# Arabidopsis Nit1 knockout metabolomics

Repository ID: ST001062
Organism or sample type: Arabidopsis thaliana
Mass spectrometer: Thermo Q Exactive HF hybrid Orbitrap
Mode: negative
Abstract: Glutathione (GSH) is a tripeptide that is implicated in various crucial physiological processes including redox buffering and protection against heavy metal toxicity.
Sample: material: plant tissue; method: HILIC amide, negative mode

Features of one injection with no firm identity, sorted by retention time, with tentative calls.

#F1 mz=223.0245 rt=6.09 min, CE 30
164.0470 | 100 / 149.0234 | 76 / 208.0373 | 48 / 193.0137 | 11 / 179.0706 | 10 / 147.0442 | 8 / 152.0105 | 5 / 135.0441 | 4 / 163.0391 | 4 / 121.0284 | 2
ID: Likely formula C10H8O6 ([M-H]-, ion C10H7O6-). Much of the strong signal is not assigned to this ion. The spectrum may be mixed.

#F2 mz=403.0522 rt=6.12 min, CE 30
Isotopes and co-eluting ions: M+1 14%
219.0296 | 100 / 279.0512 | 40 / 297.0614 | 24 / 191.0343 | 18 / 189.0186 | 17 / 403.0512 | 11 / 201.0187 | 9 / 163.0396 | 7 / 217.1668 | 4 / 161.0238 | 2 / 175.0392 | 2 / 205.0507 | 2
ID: Tentative formulas, best first: C14H16N2O10P- (score 0.18, explains 91%). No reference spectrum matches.

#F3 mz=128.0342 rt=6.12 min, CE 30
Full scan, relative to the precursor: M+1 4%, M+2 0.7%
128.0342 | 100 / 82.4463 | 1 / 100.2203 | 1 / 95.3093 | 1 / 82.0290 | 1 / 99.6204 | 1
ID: Ion formula probably C5H6NO3-. This scan alone may not settle the call.

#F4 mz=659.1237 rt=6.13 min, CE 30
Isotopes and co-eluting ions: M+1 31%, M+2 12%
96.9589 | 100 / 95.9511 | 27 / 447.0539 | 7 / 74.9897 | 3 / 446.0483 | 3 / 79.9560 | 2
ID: Likely inorganic or metal-containing ion. Estimated probability 0.80.

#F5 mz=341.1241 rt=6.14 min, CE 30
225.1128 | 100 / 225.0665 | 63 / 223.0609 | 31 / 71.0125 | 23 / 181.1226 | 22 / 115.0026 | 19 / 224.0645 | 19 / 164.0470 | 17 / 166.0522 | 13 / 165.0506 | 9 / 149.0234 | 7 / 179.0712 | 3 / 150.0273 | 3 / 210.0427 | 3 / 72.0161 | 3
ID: Likely formula C16H22O8 ([M-H]-, ion C16H21O8-). The spectrum may be mixed.

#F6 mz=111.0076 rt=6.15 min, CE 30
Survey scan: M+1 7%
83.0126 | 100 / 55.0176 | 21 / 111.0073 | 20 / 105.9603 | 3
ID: Likely formula C5H4O3 ([M-H]-, ion C5H3O3-). Estimated probability 0.89.
Annotated peaks: 111.0073 precursor; 83.0126 C4H3O2- loss of CO; 55.0176 C3H3O- loss of C2O2

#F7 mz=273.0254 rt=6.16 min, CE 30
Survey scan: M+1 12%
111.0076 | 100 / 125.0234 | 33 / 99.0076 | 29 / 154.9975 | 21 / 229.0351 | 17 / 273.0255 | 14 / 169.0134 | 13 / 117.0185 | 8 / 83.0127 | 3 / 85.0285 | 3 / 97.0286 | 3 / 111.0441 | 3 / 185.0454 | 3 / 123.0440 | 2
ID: Likely formula C10H10O9 ([M-H]-, ion C10H9O9-). Class: Carboxylic acids and derivatives. Estimated probability 0.89.
Annotated peaks: 273.0255 precursor; 169.0134 C7H5O5-; 125.0234 C6H5O3-; 117.0185 C4H5O4-; 111.0076 C5H3O3-; 99.0076 C4H3O3-
Possible structures for C10H10O9 [M-H]- (probability): 0.13 O=C(O)CC1(O)CC(=O)OC(=O)CCC(=O)OC1=O (in silico); 0.87 not listed

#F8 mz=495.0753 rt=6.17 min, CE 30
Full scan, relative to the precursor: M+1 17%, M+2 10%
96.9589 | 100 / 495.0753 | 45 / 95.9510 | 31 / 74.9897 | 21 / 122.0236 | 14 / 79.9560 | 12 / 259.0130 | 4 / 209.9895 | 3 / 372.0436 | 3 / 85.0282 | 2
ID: Likely formula C17H24N2O11S2 ([M-H]-, ion C17H23N2O11S2-). Estimated probability 0.90.
Annotated peaks: 495.0753 precursor; 122.0236 C6H4NO2-; 96.9589 HO4S-; 74.9897 C2H3OS-
Possible structures for C17H24N2O11S2 [M-H]- (probability): 0.15 O=C(OCCCCC(=NOS(=O)(=O)O)SC1OC(CO)C(O)C(O)C1O)c1cccnc1 (in silico); 0.85 not listed

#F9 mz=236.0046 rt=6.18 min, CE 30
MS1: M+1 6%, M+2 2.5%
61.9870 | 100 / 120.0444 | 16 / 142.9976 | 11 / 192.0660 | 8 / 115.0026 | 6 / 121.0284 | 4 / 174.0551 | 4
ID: Tentative formulas, best first: C6H6NO9- (score 0.58, explains 58%); C7H10NO4S2- (score 0.42, explains 77%). If C6H6NO9-: fragment formulas: 142.9976 C5H3O5-, 115.0026 C4H3O4-. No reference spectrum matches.

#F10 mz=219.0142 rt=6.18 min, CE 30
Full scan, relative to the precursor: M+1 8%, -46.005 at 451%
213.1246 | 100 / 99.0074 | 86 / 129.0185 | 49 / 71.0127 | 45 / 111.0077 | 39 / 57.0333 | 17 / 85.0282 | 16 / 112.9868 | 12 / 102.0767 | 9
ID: Ion formula C7H7O8-; adduct and structure open. Estimated probability 0.99.
Annotated peaks: 129.0185 C5H5O4- loss of C2H2O4; 112.9868 C4HO4-; 111.0077 C5H3O3-; 99.0074 C4H3O3-; 85.0282 C4H5O2-; 71.0127 C3H3O2-; 57.0333 C3H5O-

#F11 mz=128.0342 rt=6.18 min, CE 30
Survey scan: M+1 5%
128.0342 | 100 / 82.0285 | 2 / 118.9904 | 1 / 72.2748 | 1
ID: Ion formula probably C5H6NO3-. This scan alone may not settle the call.

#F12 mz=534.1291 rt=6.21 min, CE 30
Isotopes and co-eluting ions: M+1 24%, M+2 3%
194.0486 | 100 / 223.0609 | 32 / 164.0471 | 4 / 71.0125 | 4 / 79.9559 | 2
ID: Tentative formulas, best first: C21H28NO13S- (score 0.59, explains 100%). If right, neutral C21H29NO13S, [M-H]-. If C21H28NO13S-: fragment formulas: 223.0609 C8H15O5S-, 194.0486 C6H12NO4S-. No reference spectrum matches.

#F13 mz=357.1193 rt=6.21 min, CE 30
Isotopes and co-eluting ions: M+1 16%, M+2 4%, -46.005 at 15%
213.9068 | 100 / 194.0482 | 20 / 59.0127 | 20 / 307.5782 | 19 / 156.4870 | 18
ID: Ion formula probably C14H22NaO9-. This ion alone may not settle the call. Much of the strong signal is not assigned to this ion.

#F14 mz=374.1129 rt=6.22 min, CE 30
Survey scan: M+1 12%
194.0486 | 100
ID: Likely magnesium adduct ion: MgC12H22N4O6S-. Estimated probability 0.54.

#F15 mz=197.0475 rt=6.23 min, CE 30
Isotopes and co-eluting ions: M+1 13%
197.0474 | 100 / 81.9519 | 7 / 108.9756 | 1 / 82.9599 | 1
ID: Likely inorganic or metal-containing ion. Estimated probability 0.80.

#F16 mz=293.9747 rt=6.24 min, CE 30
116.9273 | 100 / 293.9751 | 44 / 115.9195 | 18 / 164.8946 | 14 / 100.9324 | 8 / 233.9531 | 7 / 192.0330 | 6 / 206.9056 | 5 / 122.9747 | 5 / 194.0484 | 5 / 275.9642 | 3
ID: Likely inorganic or metal-containing ion. Estimated probability 0.80.

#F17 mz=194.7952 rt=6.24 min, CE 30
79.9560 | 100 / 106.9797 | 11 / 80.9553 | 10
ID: Likely inorganic or metal-containing ion. Estimated probability 0.80. The spectrum may be mixed.

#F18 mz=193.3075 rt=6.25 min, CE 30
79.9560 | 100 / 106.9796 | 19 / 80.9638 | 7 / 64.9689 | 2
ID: Likely inorganic or metal-containing ion. Estimated probability 0.80.

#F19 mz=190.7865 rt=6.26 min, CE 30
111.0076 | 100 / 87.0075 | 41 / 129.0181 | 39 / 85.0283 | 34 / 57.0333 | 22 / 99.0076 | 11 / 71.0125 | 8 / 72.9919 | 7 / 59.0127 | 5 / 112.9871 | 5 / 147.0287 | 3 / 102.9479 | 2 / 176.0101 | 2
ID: Formula: undetermined. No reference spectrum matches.
